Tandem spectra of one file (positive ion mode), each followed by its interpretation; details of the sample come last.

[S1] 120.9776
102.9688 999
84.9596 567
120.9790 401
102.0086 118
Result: Likely inorganic or metal-containing ion. A better scan would help confirm this. Observed at 4.4 min.

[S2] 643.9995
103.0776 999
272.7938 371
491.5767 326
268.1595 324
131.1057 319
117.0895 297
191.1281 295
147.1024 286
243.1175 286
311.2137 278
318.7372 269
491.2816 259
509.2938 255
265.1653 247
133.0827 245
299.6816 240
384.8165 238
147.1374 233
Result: Fragments with one fitting formula: 147.1374 C8H19O2+. Observed at 4.7 min.

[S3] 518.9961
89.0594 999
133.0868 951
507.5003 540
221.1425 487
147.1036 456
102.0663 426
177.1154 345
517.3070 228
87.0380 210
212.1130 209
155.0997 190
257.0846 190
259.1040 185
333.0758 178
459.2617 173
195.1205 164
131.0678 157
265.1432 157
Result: Fragments with one fitting formula: 89.0594 C4H9O2+. Observed at 5.0 min.

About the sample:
Organism: Homo sapiens
Instrument: maXis
Material: facial skin swab
Clinical group: healthy
Method: C18 reverse phase, ESI positive, maXis
Extract: ethanol-water 1:1
Data set: Shiseido skin samples
Accession: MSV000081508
